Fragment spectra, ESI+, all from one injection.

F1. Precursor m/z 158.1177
x=55.055 | i=5 | id=C4H7+; x=55.935 | i=9; x=69.070 | i=7 | id=C5H9+ (C3H7NO2 lost); x=81.070 | i=7 | id=C6H9+ (C2H7NO2 lost); x=95.086 | i=18 | id=C7H11+ (CH5NO2 lost); x=97.008 | i=5; x=97.065 | i=6 | id=C6H9O+ (C2H7NO lost); x=99.044 | i=6 | id=C5H7O2+ (C3H9N lost); x=106.992 | i=6; x=112.076 | i=5 | id=C6H10NO+ (C2H6O lost); x=113.060 | i=6 | id=C6H9O2+ (C2H7N lost); x=125.003 | i=20; x=128.951 | i=10; x=135.946 | i=5; x=140.107 | i=8 | id=C8H14NO+ (H2O lost); x=146.961 | i=11; x=153.956 | i=6; x=158.118 | i=100 | id=C8H16NO2+ (precursor)
Which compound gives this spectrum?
Composition C8H16NO2+; not identified further. Retention time: 92 s.

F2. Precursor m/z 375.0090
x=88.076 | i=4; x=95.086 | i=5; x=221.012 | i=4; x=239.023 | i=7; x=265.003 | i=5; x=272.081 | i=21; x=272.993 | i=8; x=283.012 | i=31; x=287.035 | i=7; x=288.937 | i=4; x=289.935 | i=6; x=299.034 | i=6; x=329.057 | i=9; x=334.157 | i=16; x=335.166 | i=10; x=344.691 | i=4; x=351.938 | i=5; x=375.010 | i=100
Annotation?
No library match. Formula: undetermined. Fragments with one fitting formula: 95.086 C7H11+, 88.076 C4H10NO+. Retention time: 94 s.

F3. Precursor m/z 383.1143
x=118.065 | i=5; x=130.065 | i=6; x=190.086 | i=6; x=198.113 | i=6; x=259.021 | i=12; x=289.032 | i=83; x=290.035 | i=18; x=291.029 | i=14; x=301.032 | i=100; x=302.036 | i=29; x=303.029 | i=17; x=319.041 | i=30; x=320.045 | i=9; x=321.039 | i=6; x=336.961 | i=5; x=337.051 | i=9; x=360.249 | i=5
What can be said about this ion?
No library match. Formula: undetermined. Fragments with one fitting formula: 130.065 C9H8N+, 118.065 C8H8N+. Retention time: 97 s.

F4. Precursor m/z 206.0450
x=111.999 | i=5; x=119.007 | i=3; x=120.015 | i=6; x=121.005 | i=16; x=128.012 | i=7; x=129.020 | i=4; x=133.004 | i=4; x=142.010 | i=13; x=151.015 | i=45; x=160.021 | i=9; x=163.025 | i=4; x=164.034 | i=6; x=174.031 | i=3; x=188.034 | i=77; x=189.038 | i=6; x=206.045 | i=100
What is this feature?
Composition C10H8NO4+; not identified further. This scan alone may not settle the call. Retention time: 97 s.

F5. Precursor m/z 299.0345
x=57.070 | i=3 | id=C4H9+; x=81.070 | i=3 | id=C6H9+; x=83.086 | i=3 | id=C6H11+; x=95.086 | i=3 | id=C7H11+; x=97.101 | i=3; x=130.065 | i=17 | id=C9H8N+; x=131.049 | i=3 | id=C9H7O+; x=143.073 | i=3; x=148.076 | i=3 | id=C9H10NO+; x=172.076 | i=3 | id=C11H10NO+; x=178.042 | i=17 | id=C10H9ClN+; x=220.052 | i=5 | id=C12H11ClNO+ (CH2ClNO lost); x=221.047 | i=4 | id=C11H10ClN2O+ (C2H3ClO lost); x=257.024 | i=37 | id=C11H11Cl2N2O+ (C2H2O lost); x=258.006 | i=6; x=272.081 | i=3; x=281.024 | i=5 | id=C13H11Cl2N2O+ (H2O lost); x=299.035 | i=100 | id=C13H13Cl2N2O2+ (precursor)
What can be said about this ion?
Ion C13H13Cl2N2O2+, likely [M+H]+ of C13H12Cl2N2O2; structure open. Retention time: 99 s.

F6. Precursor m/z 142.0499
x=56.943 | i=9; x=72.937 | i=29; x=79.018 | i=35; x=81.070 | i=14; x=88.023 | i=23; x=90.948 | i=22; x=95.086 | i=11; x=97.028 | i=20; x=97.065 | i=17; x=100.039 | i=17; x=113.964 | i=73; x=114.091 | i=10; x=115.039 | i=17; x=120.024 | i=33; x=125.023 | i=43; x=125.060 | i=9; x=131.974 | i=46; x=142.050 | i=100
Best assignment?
Composition C6H8NO3+; not identified further. This scan alone may not settle the call. Retention time: 102 s.

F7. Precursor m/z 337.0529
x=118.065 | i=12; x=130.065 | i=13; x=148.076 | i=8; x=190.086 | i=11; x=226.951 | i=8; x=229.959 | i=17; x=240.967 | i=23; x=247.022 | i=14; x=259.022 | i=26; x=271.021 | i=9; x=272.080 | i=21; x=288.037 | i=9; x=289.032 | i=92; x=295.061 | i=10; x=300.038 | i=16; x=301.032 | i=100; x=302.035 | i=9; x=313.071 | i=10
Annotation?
Likely metal adduct ion. Retention time: 102 s.

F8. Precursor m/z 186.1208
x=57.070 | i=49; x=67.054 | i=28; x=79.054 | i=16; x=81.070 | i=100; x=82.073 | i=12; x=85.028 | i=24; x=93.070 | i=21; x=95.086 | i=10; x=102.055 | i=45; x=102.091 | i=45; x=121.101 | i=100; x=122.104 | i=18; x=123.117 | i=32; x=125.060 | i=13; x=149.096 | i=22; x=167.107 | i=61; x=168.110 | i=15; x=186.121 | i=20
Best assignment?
Ion C10H17O3+, likely [M+H]+ of C10H16O3; structure open. What was isolated is the M+1 isotope of that ion. Retention time: 107 s.

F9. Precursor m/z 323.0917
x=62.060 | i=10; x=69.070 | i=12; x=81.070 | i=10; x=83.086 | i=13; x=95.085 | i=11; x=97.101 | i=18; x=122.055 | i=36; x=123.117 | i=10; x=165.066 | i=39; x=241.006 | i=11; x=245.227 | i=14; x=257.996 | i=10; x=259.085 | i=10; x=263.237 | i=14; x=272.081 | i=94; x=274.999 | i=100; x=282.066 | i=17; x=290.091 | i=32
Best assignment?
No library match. Formula: undetermined. Fragments with one fitting formula: 97.101 C7H13+, 95.085 C7H11+, 83.086 C6H11+, 81.070 C6H9+, 69.070 C5H9+, 62.060 C2H8NO+. Retention time: 109 s.

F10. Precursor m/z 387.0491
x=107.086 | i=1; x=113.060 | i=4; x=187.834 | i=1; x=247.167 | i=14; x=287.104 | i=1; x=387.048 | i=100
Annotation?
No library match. Formula: undetermined. Fragments with one fitting formula: 113.060 C6H9O2+, 107.086 C8H11+. Retention time: 110 s.

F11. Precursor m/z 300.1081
x=57.070 | i=6 | id=C4H9+; x=69.070 | i=7 | id=C5H9+; x=81.070 | i=6 | id=C6H9+; x=83.086 | i=8 | id=C6H11+; x=85.028 | i=27 | id=C4H5O2+; x=95.086 | i=9 | id=C7H11+; x=97.029 | i=6 | id=C5H5O2+; x=97.101 | i=8 | id=C7H13+; x=109.101 | i=6 | id=C8H13+; x=120.044 | i=48 | id=C7H6NO+; x=127.039 | i=6 | id=C6H7O3+; x=138.055 | i=40 | id=C7H8NO2+; x=198.055 | i=12 | id=C12H8NO2+; x=259.058 | i=100; x=260.062 | i=8; x=264.086 | i=7 | id=C13H14NO5+ (2 H2O lost); x=272.081 | i=20; x=290.092 | i=6
Identity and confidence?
Ion C13H18NO7+, likely [M+H]+ of C13H17NO7; structure open. Retention time: 113 s.
Candidates for C13H17NO7 [M+H]+, with the chance of each: O=C(O)c1ccccc1NC1OC(CO)C(O)C(O)C1O (13%) | anthraniloyl-O-glucose, Nc1ccccc1C(=O)OC1OC(CO)C(O)C(O)C1O (13%) | none of these (74%)

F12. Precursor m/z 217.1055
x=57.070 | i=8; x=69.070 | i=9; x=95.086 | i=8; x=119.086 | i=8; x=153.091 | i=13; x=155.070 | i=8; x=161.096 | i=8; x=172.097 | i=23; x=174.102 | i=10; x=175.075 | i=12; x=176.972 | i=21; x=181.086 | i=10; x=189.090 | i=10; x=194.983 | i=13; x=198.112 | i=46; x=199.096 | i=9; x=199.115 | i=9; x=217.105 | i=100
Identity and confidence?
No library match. Formula: undetermined. Mass differences fit H2O to 199.096. Fragments with one fitting formula: 172.097 C8H14NO3+, 155.070 C8H11O3+, 119.086 C9H11+, 95.086 C7H11+, 69.070 C5H9+, 57.070 C4H9+. Retention time: 118 s.

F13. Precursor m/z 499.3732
x=84.081 | i=6 | id=C5H10N+; x=102.091 | i=5 | id=C5H12NO+; x=116.107 | i=86 | id=C6H14NO+; x=123.117 | i=9 | id=C9H15+; x=142.123 | i=6 | id=C8H16NO+; x=184.170 | i=26 | id=C11H22NO+; x=198.186 | i=6 | id=C12H24NO+; x=202.107 | i=6 | id=C9H16NO4+; x=302.196 | i=7 | id=C15H28NO5+; x=399.287 | i=10; x=499.374 | i=100 | id=C27H51N2O6+ (precursor)
Which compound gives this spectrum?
Tentative composition C27H51N2O6+. Retention time: 119 s.
Candidates for C27H50N2O6 [M+H]+, with the chance of each: CCCON1C(C(C)C)CC(OC(=O)CC(=O)OC2CC(C(C)C)N(OC)C(C)(C)C2)CC1(C)C (12%) | CCCON1C(C)(C)CC(OC(=O)CC(=O)OC2CC(C)(C)N(OCCC)C(C)(C)C2)CC1(C)C (8%) | CC1(C)CC(OC(=O)CCCC(=O)OC2CC(C)(C)N(CCO)C(C)(C)C2)CC(C)(C)N1CCO (in silico) (3%) | none of these (77%)

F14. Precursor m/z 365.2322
x=81.070 | i=28 | id=C6H9+; x=95.049 | i=20 | id=C6H7O+; x=95.086 | i=11 | id=C7H11+; x=109.101 | i=27 | id=C8H13+; x=119.086 | i=11 | id=C9H11+; x=120.058 | i=74 | id=C8H8O+•; x=121.061 | i=22; x=121.101 | i=30 | id=C9H13+; x=122.055 | i=100; x=123.044 | i=26 | id=C7H7O2+; x=123.117 | i=27 | id=C9H15+; x=141.055 | i=22 | id=C7H9O3+; x=147.117 | i=29 | id=C11H15+; x=189.164 | i=60 | id=C14H21+; x=221.118 | i=16 | id=C13H17O3+; x=311.200 | i=28 | id=C21H27O2+ (3 H2O lost); x=329.211 | i=92 | id=C21H29O3+ (2 H2O lost); x=347.220 | i=71
What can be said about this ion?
Ion C21H33O5+, likely [M+H]+ of C21H32O5; structure open. Retention time: 121 s.

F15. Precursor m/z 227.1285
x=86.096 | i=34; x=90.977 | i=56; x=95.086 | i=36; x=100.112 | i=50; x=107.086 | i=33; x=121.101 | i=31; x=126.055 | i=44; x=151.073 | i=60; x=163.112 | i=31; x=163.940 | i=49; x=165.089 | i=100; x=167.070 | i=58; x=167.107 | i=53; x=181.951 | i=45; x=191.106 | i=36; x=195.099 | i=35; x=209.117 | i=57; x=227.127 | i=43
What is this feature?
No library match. Formula: undetermined. Mass differences fit H2O to 209.117, C2H4O2 to 167.107, CH2O2 + H2O to 163.112, C5H8O4 to 95.086. Fragments with one fitting formula: 163.112 C11H15O+, 121.101 C9H13+, 107.086 C8H11+, 95.086 C7H11+, 86.096 C5H12N+. Commonly read as 86.096 (leucine or isoleucine immonium), though other structures fit. Retention time: 123 s.

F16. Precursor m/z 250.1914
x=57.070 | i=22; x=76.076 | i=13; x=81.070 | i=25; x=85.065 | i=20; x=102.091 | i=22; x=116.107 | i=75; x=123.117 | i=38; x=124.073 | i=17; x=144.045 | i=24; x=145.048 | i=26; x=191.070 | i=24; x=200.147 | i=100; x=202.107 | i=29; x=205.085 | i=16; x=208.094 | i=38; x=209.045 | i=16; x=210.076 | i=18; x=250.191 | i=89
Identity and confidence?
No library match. Formula: undetermined. Fragments with one fitting formula: 123.117 C9H15+, 116.107 C6H14NO+, 102.091 C5H12NO+, 85.065 C5H9O+, 81.070 C6H9+, 76.076 C3H10NO+, 57.070 C4H9+. Retention time: 126 s.

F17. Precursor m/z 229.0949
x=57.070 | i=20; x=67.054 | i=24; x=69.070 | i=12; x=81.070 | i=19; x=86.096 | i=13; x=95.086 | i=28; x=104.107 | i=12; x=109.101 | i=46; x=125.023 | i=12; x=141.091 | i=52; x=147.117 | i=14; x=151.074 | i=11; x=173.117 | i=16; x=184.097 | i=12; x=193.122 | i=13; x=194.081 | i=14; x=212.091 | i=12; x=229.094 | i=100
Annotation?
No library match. Formula: undetermined. Fragments with one fitting formula: 109.101 C8H13+, 104.107 C5H14NO+, 95.086 C7H11+, 86.096 C5H12N+, 81.070 C6H9+, 69.070 C5H9+, 67.054 C5H7+, 57.070 C4H9+. Commonly read as 104.107 (choline), 86.096 (leucine or isoleucine immonium), though other structures fit. Retention time: 130 s.

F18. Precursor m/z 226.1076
x=90.977 | i=10; x=101.060 | i=12 | id=C5H9O2+; x=125.060 | i=11 | id=C7H9O2+; x=126.055 | i=24 | id=C6H8NO2+; x=139.075 | i=18 | id=C8H11O2+ (C3H5NO2 lost); x=151.073 | i=10; x=161.970 | i=13; x=162.007 | i=12; x=163.073 | i=18; x=165.089 | i=33; x=167.070 | i=21 | id=C9H11O3+ (C2H5NO lost); x=180.102 | i=10 | id=C10H14NO2+ (CH2O2 lost); x=181.050 | i=15 | id=C9H9O4+ (C2H7N lost); x=184.097 | i=100 | id=C9H14NO3+ (C2H2O lost); x=185.100 | i=17; x=208.006 | i=14; x=208.097 | i=11 | id=C11H14NO3+ (H2O lost); x=226.107 | i=77 | id=C11H16NO4+ (precursor)
Annotation?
Ion C11H16NO4+, likely [M+H]+ of C11H15NO4; structure open. Retention time: 132 s.

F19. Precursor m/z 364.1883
x=81.070 | i=4 | id=C6H9+; x=120.058 | i=100 | id=C5H11ClN+; x=123.117 | i=16 | id=C9H15+; x=329.212 | i=4; x=364.188 | i=23 | id=C17H31ClNO5+ (precursor)
Best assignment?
Ion C17H31ClNO5+, likely [M+H]+ of C17H30ClNO5; structure open. Retention time: 132 s.
Candidates for C17H30ClNO5 [M+H]+, with the chance of each: CC1(C)CC(OC(=O)CCC(=O)OCCO)CC(C)(C)N1CCCl (in silico) (18%) | none of these (82%)

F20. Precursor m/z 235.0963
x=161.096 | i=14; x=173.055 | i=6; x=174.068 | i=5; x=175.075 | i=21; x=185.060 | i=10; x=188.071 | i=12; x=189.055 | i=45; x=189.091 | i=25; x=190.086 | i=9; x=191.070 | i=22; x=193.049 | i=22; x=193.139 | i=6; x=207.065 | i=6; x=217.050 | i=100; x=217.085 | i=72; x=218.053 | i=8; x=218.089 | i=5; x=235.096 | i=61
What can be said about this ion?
Ion C13H15O4+, likely [M+H]+ of C13H14O4; structure open. Retention time: 135 s.

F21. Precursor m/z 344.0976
x=81.034 | i=52 | id=C5H5O+; x=89.060 | i=45 | id=C4H9O2+; x=95.049 | i=13 | id=C6H7O+; x=105.034 | i=28 | id=C7H5O+; x=109.028 | i=38 | id=C6H5O2+; x=109.101 | i=27 | id=C8H13+; x=123.044 | i=10 | id=C7H7O2+; x=127.039 | i=24 | id=C6H7O3+; x=130.086 | i=9; x=133.086 | i=29 | id=C6H13O3+; x=137.024 | i=17 | id=C7H5O3+; x=145.101 | i=5 | id=C11H13+; x=155.034 | i=100 | id=C7H7O4+; x=155.070 | i=8 | id=C8H11O3+; x=163.075 | i=52 | id=C10H11O2+; x=173.045 | i=20 | id=C7H9O5+; x=327.200 | i=25; x=344.097 | i=11 | id=C14H18NO9+ (precursor)
What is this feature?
Tentative composition C14H18NO9+. This scan alone may not settle the call. Retention time: 135 s.

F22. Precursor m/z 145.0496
x=71.049 | i=22 | id=C4H7O+ (C2H2O3 lost); x=81.034 | i=8 | id=C5H5O+ (CH2O2 + H2O lost); x=85.028 | i=14 | id=C4H5O2+ (C2H4O2 lost); x=98.060 | i=8; x=99.044 | i=92 | id=C5H7O2+ (CH2O2 lost); x=100.048 | i=6; x=100.076 | i=8; x=100.112 | i=9; x=117.070 | i=10; x=118.065 | i=27; x=121.966 | i=6; x=122.019 | i=100; x=127.039 | i=28 | id=C6H7O3+ (H2O lost); x=145.050 | i=27 | id=C6H9O4+ (precursor)
What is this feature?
Composition C6H9O4+; not identified further. Retention time: 135 s.

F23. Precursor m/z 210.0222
x=109.065 | i=3; x=123.044 | i=4 | id=C7H7O2+ (C2HNOS lost); x=149.060 | i=3; x=150.055 | i=3 | id=C8H8NO2+ (COS lost); x=151.039 | i=8 | id=C8H7O3+ (CHNS lost); x=154.050 | i=3; x=164.016 | i=34 | id=C8H6NOS+ (CH2O2 lost); x=164.070 | i=8; x=167.070 | i=5; x=168.065 | i=14; x=168.102 | i=4; x=182.027 | i=13 | id=C8H8NO2S+ (CO lost); x=182.081 | i=18; x=191.070 | i=5; x=192.011 | i=56 | id=C9H6NO2S+ (H2O lost); x=192.064 | i=3; x=193.015 | i=3; x=210.022 | i=100 | id=C9H8NO3S+ (precursor)
Annotation?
Ion C9H8NO3S+, likely [M+H]+ of C9H7NO3S; structure open. Retention time: 139 s.

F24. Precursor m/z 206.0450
x=147.081 | i=4; x=160.076 | i=5; x=164.034 | i=5 | id=C8H6NO3+ (C2H2O lost); x=165.066 | i=3; x=188.034 | i=72 | id=C10H6NO3+ (H2O lost); x=189.038 | i=4; x=206.045 | i=100 | id=C10H8NO4+ (precursor)
Annotation?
Tentative composition C10H8NO4+. Retention time: 141 s.

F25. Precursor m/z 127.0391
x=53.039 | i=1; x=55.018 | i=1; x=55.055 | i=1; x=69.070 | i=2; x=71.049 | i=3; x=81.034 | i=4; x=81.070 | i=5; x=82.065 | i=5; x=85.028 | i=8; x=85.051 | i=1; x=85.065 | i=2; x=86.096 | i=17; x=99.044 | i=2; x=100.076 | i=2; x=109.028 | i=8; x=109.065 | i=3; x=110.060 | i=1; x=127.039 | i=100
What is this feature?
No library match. Formula: undetermined. Mass differences fit H2O to 109.028, C2H2O to 85.028, CH2O2 to 81.034. Fragments with one fitting formula: 109.028 C6H5O2+, 99.044 C5H7O2+, 85.028 C4H5O2+, 81.034 C5H5O+, 71.049 C4H7O+, 55.055 C4H7+, 55.018 C3H3O+, 53.039 C4H5+. Retention time: 141 s.

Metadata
Sample origin: Alternaria
Acquired on: Q Exactive
Run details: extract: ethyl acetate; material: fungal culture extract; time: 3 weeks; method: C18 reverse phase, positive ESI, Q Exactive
Title: Chemical and Genetic Fungal Diversity
